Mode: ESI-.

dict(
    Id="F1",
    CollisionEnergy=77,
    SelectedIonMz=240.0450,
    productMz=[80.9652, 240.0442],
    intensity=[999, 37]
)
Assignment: Ion C9H10N3O3S-, likely [M-H]- of C9H11N3O3S; structure open. Observed at 1.6 min.
Peaks: 80.9652 HO3S-; 240.0442 C9H10N3O3S- precursor
Chance of each structure for C9H11N3O3S [M-H]-: 2,4,6-tricyanohexane-1-sulfonic acid, N#CCCC(C#N)CC(C#N)CS(=O)(=O)O 8%; 1-(4-azidophenyl)propane-2-sulfonic acid, CC(Cc1ccc(N=[N+]=[N-])cc1)S(=O)(=O)O 4%; not listed 88%

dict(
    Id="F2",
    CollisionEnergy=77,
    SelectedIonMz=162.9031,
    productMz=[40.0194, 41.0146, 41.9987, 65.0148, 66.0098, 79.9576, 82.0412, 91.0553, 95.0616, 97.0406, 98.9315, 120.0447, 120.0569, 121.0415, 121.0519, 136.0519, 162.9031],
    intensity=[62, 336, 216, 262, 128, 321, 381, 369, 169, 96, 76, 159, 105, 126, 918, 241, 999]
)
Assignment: Not annotated. Observed at 1.6 min.

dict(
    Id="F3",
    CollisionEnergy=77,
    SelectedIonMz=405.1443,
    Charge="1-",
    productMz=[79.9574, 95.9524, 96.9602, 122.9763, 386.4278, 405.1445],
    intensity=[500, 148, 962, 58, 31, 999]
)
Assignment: Tentative formulas, best first: C14H29O11S-, score 0.11. Observed at 1.7 min.

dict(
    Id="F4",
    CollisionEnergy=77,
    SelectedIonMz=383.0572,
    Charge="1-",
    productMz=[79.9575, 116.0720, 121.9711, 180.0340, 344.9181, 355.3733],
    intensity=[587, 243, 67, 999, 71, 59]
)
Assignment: No annotation. Observed at 1.8 min.

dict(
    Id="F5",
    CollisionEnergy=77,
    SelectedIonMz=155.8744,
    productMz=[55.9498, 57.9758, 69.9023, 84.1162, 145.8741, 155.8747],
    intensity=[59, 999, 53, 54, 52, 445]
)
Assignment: Reads as inorganic or metal-containing ion. Observed at 1.8 min.

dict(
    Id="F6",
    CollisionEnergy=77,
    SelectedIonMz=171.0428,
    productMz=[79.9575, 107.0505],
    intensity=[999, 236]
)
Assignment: Ion formula C9H8NaO2-; adduct and structure open. Another ion of the same compound would help confirm this. The spectrum may be mixed. Observed at 1.8 min.

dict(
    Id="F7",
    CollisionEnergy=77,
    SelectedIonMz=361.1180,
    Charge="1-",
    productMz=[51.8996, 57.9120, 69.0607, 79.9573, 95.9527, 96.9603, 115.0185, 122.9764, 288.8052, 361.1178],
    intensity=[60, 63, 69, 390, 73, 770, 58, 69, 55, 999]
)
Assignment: Likely O=S(=O)(O)OCCOCCOCCOCCOCCOCCO (C12H26O10S, [M-H]-). Class: Organic sulfuric acids and derivatives. Observed at 1.8 min.
Peaks: 96.9603 HO4S- hydrogen sulfate; 122.9764 C2H3O4S-; 361.1178 C12H25O10S- precursor
Chance of each structure for C12H26O10S [M-H]-: O=S(=O)(O)OCCOCCOCCOCCOCCOCCO 76%; not listed 24%

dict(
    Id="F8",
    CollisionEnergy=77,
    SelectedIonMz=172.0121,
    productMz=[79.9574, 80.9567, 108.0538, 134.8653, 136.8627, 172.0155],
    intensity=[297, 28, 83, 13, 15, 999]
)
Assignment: Reads as inorganic or metal-containing ion. The spectrum may be mixed. Observed at 1.8 min.

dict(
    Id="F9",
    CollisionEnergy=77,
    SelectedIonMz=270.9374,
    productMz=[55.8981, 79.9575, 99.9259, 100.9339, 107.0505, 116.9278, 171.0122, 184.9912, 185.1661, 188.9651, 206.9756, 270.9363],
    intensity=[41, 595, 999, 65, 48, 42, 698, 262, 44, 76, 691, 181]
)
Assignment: Reads as inorganic or metal-containing ion. Observed at 1.9 min.

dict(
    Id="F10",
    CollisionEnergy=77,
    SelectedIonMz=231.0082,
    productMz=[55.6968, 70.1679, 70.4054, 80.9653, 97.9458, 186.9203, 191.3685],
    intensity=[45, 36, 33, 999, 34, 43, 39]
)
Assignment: Ion C7H7N2O5S-, likely [M-H]- of C7H8N2O5S; structure open. Observed at 1.9 min.
Peaks: 80.9653 HO3S-
Chance of each structure for C7H8N2O5S [M-H]-: (4-nitroanilino)methanesulfonic acid, O=[N+]([O-])c1ccc(NCS(=O)(=O)O)cc1 14%; not listed 86%

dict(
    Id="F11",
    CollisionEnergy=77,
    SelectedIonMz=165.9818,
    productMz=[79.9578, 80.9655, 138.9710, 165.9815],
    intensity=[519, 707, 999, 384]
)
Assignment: Ion C3H4NO5S-, likely [M-H]- of C3H5NO5S; structure open. Observed at 1.9 min.
Peaks: 80.9655 HO3S-; 138.9710 C2H3O5S-; 165.9815 C3H4NO5S- precursor
Chance of each structure for C3H5NO5S [M-H]-: 1-nitroprop-1-ene-2-sulfonic acid, CC(=C[N+](=O)[O-])S(=O)(=O)O 14%; not listed 86%

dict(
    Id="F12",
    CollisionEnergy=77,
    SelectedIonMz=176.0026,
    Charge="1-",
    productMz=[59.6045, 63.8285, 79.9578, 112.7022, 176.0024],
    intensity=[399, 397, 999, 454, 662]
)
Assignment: Ion formula C5H6NO4S-; adduct and structure open. This scan alone may not settle the call. Observed at 2.0 min.

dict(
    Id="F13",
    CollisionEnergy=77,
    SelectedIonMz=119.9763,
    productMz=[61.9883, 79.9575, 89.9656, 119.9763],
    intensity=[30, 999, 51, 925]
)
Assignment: Tentatively cyanomethanesulfonic acid, N#CCS(=O)(=O)O (C2H3NO3S, [M-H]-). Observed at 2.0 min.
Peaks: 89.9656 CNO2S-; 119.9763 C2H2NO3S- precursor
Chance of each structure for C2H3NO3S [M-H]-: cyanomethanesulfonic acid, N#CCS(=O)(=O)O 53%; 1H-azirine-2-sulfonic acid, O=S(=O)(O)C1=CN1 4%; N-(oxomethylidene)methanesulfonamide, CS(=O)(=O)N=C=O 3%; methyl azanylidynemethanesulfonate, COS(=O)(=O)C#N 3%; not listed 37%

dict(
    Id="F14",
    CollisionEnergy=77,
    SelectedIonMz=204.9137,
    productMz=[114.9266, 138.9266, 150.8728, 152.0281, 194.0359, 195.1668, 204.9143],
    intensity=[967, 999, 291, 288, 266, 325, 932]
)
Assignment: Reads as inorganic or metal-containing ion. Observed at 2.0 min.

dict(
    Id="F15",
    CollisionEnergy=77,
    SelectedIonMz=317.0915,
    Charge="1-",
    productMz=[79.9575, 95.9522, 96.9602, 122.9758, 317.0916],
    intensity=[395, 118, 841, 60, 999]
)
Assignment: Probably not a sample metabolite as such: calcium adduct ion, CaC12H21O7-. Observed at 2.0 min.

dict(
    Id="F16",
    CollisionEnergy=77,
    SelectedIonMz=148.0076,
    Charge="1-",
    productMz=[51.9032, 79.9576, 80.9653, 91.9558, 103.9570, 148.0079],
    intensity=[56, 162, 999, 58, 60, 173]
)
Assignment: Ion C4H6NO3S-, likely [M-H]- of C4H7NO3S; structure open. Observed at 2.0 min.
Peaks: 80.9653 HO3S-; 148.0079 C4H6NO3S- precursor
Chance of each structure for C4H7NO3S [M-H]-: 2-aminobut-3-yne-1-sulfonic acid, C#CC(N)CS(=O)(=O)O 14%; 2-cyanopropane-1-sulfonic acid, CC(C#N)CS(=O)(=O)O 10%; buta-1,3-dienylsulfamic acid, C=CC=CNS(=O)(=O)O 9%; not listed 67%

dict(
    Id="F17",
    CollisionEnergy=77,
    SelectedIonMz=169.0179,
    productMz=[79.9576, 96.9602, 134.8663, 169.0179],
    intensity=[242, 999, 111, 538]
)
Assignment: Ion C4H9O5S-, likely [M-H]- of C4H10O5S; structure open. Observed at 2.2 min.
Peaks: 96.9602 HO4S-; 169.0179 C4H9O5S- precursor
Chance of each structure for C4H10O5S [M-H]-: 2,3-dihydroxybutane-1-sulfonic acid, CC(O)C(O)CS(=O)(=O)O 37%; not listed 63%

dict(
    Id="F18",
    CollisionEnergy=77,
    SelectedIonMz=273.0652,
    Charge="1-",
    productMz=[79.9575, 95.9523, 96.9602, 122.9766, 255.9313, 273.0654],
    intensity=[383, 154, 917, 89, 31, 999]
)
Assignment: Probably not a sample metabolite as such: calcium adduct ion, CaC10H17O6-. Observed at 2.3 min.

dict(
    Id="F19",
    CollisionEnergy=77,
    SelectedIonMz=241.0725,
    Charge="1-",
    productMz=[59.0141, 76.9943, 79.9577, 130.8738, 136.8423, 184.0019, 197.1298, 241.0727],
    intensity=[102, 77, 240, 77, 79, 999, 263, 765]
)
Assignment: Tentative formulas, best first: C11H13O6-, score 0.43. The spectrum may be mixed. Observed at 2.4 min.

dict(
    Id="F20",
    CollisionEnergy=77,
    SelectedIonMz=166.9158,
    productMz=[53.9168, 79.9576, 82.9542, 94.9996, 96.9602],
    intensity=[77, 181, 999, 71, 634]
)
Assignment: Reads as inorganic or metal-containing ion. Observed at 2.4 min.

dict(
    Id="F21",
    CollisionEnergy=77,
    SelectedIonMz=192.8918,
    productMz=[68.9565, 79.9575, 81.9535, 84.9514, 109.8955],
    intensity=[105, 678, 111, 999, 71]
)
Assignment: Reads as inorganic or metal-containing ion. Observed at 2.4 min.

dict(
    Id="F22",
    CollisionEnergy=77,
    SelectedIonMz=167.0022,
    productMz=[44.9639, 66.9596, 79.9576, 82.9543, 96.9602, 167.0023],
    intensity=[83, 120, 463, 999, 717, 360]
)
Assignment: Ion formula probably C4H7O5S-. The spectrum may be mixed. Observed at 2.5 min.
Peaks: 96.9602 HO4S-; 167.0023 C4H7O5S- precursor
Chance of each structure for C4H8O5S [M-H]-: oxo(propoxy)methanesulfonic acid, CCCOC(=O)S(=O)(=O)O 23%; not listed 77%

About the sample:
Species: Escherichia coli
MS platform: Thermo Orbitrap Exploris 240
Treatment: untreated growth control
Material: bacterial cell pellet
Time: 0 h
Strain: clinical isolate
Data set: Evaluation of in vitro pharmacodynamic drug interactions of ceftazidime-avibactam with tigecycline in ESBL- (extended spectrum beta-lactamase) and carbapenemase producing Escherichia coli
